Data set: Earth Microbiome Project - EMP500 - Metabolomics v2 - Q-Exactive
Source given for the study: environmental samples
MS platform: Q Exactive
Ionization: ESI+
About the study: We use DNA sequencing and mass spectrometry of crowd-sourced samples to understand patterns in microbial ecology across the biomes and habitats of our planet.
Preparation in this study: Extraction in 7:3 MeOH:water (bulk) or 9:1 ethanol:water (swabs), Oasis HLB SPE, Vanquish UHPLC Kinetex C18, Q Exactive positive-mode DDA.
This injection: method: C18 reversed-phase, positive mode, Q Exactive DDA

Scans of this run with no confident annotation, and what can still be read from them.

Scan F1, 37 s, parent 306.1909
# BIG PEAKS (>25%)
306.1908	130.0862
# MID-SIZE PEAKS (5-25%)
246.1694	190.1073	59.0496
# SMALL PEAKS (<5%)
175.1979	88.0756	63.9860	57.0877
Ion formula probably C14H28NO6+. Another ion of the same compound would help confirm this. Estimated probability 0.88.
Peaks:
306.1908: C14H28NO6+ (precursor)
246.1694: C12H24NO4+ (C2H4O2 lost)
190.1073: C8H16NO4+
130.0862: C6H12NO2+
88.0756: C4H10NO+
59.0496: C3H7O+

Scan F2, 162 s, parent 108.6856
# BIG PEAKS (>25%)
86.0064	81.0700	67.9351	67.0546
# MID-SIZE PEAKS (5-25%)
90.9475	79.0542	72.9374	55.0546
No annotation.

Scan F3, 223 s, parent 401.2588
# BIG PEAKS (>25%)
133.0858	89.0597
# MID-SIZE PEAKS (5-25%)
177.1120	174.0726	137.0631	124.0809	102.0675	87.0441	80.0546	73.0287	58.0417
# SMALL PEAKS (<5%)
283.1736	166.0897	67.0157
Fragments with one fitting formula: 133.0858 C6H13O3+, 89.0597 C4H9O2+, 87.0441 C4H7O2+, 73.0287 C3H5O2+. Commonly read as 133.0858 (polyethylene glycol unit), 89.0597 (polyethylene glycol unit), though other structures fit.

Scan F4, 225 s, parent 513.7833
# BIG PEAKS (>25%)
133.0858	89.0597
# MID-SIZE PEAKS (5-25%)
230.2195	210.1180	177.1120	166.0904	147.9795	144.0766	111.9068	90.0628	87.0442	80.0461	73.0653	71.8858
Fragments with one fitting formula: 144.0766 C5H10N3O2+, 133.0858 C6H13O3+, 89.0597 C4H9O2+, 87.0442 C4H7O2+, 73.0653 C4H9O+. Commonly read as 133.0858 (polyethylene glycol unit), 89.0597 (polyethylene glycol unit), though other structures fit.

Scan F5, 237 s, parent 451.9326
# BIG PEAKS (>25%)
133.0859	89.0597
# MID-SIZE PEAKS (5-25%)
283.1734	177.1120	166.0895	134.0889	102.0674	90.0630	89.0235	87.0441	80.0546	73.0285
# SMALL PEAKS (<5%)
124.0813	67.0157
Fragments with one fitting formula: 133.0859 C6H13O3+, 89.0597 C4H9O2+, 89.0235 C3H5O3+, 87.0441 C4H7O2+, 73.0285 C3H5O2+. Commonly read as 133.0859 (polyethylene glycol unit), 89.0597 (polyethylene glycol unit), though other structures fit.

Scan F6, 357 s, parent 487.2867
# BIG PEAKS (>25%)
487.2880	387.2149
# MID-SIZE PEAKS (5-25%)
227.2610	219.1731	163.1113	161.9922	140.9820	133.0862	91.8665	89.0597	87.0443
Fragments with one fitting formula: 133.0862 C6H13O3+, 89.0597 C4H9O2+, 87.0443 C4H7O2+. Commonly read as 133.0862 (polyethylene glycol unit), 89.0597 (polyethylene glycol unit), though other structures fit.

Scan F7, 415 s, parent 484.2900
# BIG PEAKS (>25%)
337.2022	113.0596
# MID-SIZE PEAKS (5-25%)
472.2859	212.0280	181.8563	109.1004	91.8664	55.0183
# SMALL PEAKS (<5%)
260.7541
Ion formula probably C25H42NO8+. Estimated probability 0.83.
Peaks:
337.2022: C19H29O5+
113.0596: C6H9O2+
109.1004: C8H13+
55.0183: C3H3O+
Structure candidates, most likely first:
CC(=CC(=O)OC1C(C)CC2OC1(O)C(O)C1CCC(O1)C(C)(C)C=CC(C)C2=O)C(C)O as [M+NH4]+: 10%
12-ketomethymycin N-oxide, CC(=O)C1OC(=O)C(C)C(OC2OC(C)CC([N+](C)(C)[O-])C2O)C(C)CC(C)C(=O)C=CC1C as [M+H]+: 4%
none of these: 86%
